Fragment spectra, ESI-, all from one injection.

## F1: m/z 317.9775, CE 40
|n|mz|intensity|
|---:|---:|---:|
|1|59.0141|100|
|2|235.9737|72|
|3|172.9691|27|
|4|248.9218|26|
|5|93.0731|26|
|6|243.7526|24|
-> Reads as inorganic or metal-containing ion. Estimated probability 0.65. It comes off at 465 s.

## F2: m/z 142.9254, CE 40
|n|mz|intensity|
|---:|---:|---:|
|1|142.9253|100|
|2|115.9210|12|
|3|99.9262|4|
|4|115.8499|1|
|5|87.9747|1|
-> Tentative composition C3BrN2-. This scan alone may not settle the call. It comes off at 472 s.

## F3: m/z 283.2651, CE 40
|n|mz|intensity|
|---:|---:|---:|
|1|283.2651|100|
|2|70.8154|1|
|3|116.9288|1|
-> Tentative composition C18H35O2-. This scan alone may not settle the call. It comes off at 473 s.

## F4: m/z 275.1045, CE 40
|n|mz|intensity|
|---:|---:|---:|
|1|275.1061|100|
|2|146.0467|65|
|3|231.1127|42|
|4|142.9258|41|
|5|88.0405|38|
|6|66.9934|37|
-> Tentative composition C14H15N2O4-. It comes off at 475 s.

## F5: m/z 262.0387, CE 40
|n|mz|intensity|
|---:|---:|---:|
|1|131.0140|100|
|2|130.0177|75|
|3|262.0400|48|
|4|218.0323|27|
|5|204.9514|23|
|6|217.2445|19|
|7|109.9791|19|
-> Reads as metal adduct ion. Estimated probability 0.60. It comes off at 478 s.

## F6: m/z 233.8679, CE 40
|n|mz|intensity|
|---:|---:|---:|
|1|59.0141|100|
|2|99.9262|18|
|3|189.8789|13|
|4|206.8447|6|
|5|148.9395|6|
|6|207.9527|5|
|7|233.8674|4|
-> Reads as inorganic or metal-containing ion. Estimated probability 0.80. It comes off at 478 s.

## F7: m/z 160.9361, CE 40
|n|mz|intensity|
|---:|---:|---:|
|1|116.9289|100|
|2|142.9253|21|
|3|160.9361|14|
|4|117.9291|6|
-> Reads as inorganic or metal-containing ion. Estimated probability 0.80. It comes off at 480 s.

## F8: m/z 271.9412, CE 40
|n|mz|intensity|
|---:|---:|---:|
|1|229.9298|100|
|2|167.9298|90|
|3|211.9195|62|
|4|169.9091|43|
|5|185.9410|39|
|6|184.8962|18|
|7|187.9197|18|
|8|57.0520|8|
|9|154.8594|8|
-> Reads as inorganic or metal-containing ion. Estimated probability 0.80. It comes off at 481 s.

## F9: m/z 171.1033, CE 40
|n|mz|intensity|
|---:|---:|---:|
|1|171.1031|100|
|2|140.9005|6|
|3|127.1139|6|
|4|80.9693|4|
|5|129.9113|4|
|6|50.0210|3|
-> Tentative composition C9H15O3-. It comes off at 482 s.

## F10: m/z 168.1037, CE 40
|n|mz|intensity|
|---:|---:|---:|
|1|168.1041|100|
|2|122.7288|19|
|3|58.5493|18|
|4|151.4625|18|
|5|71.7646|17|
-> Tentative composition C9H14NO2-. This scan alone may not settle the call. It comes off at 490 s.

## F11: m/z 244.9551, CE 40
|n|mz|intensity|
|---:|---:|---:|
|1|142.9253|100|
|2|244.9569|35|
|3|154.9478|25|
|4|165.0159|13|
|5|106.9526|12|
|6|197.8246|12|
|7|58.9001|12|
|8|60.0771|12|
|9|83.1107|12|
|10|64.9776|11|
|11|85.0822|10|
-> Reads as inorganic or metal-containing ion. This scan alone may not settle the call. Estimated probability 0.78. It comes off at 490 s.

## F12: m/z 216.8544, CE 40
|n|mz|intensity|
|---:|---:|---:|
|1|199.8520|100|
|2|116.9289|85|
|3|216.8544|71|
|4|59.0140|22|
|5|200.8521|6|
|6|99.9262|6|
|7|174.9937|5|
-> Reads as inorganic or metal-containing ion. Estimated probability 0.80. It comes off at 491 s.

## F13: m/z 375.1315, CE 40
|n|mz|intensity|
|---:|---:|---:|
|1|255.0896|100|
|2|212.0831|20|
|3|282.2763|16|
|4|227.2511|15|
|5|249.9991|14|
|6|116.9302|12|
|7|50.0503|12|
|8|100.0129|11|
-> [M-H]- of C17H20N4O6; best candidate, uncertain: Riboflavin, Cc1cc2nc3c(=O)[nH]c(=O)nc-3n(CC(O)C(O)C(O)CO)c2cc1C. Likely class: Pteridines and derivatives. Estimated probability 0.56. It comes off at 492 s.
Possible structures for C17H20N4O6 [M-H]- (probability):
  56% Riboflavin, Cc1cc2nc3c(=O)[nH]c(=O)nc-3n(CC(O)C(O)C(O)CO)c2cc1C
  7% Cc1cc2nc3[nH]c(=O)n(CC(O)C(O)C(O)CO)c(=O)c3nc2cc1C
  6% Cc1ccc2c(nc3c(=O)[nH]c(=O)nc-3n2CC(O)C(O)C(O)CO)c1C
  4% Cc1ccc2nc3c(=O)[nH]c(=O)nc-3n(CC(O)C(O)C(O)CO)c2c1C
  27% something else
Peak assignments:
  212.0831 C12H10N3O-
  255.0896 C13H11N4O2-

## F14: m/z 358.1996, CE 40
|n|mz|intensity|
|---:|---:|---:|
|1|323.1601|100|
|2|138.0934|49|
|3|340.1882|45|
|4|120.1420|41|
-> Tentative composition C16H28N3O6-. This scan alone may not settle the call. It comes off at 495 s.

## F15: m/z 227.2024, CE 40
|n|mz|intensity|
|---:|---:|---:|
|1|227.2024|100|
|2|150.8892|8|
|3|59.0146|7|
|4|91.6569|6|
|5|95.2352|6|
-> Composition C14H27O2-; not identified further. This scan alone may not settle the call. It comes off at 495 s.

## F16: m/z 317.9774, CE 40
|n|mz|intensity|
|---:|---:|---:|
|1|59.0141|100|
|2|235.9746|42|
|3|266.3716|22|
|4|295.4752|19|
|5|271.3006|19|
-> Reads as salt cluster ion (C6H11NO8PNaK-). This scan alone may not settle the call. Estimated probability 0.93. It comes off at 496 s.

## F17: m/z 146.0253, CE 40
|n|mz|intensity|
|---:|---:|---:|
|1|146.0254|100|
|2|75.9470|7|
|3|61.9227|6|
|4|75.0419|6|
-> Tentative composition C8H4NO2-. It comes off at 497 s.

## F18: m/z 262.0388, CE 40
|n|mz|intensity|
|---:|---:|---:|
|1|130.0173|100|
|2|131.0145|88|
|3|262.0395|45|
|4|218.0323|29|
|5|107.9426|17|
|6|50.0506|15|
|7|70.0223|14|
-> Reads as metal adduct ion. Estimated probability 0.60. It comes off at 498 s.

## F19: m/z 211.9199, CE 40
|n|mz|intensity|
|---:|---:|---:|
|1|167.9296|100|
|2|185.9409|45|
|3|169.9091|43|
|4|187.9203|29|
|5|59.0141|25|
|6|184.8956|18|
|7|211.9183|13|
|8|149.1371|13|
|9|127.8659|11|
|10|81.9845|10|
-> Reads as inorganic or metal-containing ion. Estimated probability 0.80. It comes off at 499 s.

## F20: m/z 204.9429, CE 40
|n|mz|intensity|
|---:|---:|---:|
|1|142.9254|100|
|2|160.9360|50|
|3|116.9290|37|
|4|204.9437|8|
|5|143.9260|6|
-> Reads as inorganic or metal-containing ion. Estimated probability 0.80. It comes off at 500 s.

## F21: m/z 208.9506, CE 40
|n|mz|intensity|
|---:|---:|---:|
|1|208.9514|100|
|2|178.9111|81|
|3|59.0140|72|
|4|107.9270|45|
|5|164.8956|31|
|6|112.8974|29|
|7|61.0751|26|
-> Reads as inorganic or metal-containing ion. This scan alone may not settle the call. Estimated probability 0.78. It comes off at 501 s.

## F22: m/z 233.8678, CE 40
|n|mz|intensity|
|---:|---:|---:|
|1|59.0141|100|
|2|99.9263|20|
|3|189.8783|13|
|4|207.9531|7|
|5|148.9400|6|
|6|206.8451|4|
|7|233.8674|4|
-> Reads as inorganic or metal-containing ion. Estimated probability 0.80. It comes off at 501 s.

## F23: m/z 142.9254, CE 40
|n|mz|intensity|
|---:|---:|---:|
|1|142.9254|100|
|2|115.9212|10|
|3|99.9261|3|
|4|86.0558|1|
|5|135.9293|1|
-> Tentative composition C3BrN2-. This scan alone may not settle the call. It comes off at 503 s.

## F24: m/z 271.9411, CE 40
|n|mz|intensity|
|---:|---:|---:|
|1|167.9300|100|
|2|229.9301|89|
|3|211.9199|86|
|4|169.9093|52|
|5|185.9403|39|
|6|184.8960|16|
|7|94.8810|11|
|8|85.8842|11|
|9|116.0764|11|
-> Reads as inorganic or metal-containing ion. Estimated probability 0.80. It comes off at 505 s.

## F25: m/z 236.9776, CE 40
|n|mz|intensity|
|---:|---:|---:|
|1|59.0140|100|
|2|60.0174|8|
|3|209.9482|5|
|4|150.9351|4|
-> Ranked ion formulas (unconfirmed): C7H10BrO4- (48% of fragment height). The spectrum may be mixed. It comes off at 506 s.

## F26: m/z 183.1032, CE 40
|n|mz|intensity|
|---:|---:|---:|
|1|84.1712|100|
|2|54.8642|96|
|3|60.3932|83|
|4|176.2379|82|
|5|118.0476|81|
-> Composition C10H15O3-; not identified further. This scan alone may not settle the call. Some main peaks are unassigned, so the spectrum may be mixed. It comes off at 514 s.

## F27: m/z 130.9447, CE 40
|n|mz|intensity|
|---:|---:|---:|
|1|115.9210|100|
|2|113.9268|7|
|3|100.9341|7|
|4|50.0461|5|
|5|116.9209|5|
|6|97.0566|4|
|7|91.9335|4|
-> Reads as inorganic or metal-containing ion. Estimated probability 0.80. It comes off at 514 s.

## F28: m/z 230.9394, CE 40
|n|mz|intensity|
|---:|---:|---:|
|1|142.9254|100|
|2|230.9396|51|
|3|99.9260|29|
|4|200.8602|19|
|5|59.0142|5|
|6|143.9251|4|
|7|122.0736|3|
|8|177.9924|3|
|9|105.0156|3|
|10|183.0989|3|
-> Reads as inorganic or metal-containing ion. Estimated probability 0.80. The spectrum may be mixed. It comes off at 514 s.

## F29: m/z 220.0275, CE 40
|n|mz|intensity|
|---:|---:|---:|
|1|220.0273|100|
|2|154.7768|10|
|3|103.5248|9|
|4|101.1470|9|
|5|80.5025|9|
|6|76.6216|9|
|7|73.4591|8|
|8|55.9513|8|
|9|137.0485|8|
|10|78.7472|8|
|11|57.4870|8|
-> Reads as inorganic or metal-containing ion. This scan alone may not settle the call. Estimated probability 0.78. It comes off at 518 s.

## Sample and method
Organism: Mus musculus
Mass spectrometer: Thermo Q Exactive HF hybrid Orbitrap
Study design: Metabolomics of the anterior cingulate cortex of two autism mouse models (Shank3b knockout and FMR1 knockout) compared with their wild-type controls. The design has four mice per genotype plus pooled QC runs.
Sample: material: anterior cingulate cortex; genotype: Shank3b knockout; sample source: Anterior Cingulate Cortex; treatment: KO; chromatography: Reversed phase; Thermo Hypersil GOLD aQ (100 x 2.1mm,1.9um)
Title: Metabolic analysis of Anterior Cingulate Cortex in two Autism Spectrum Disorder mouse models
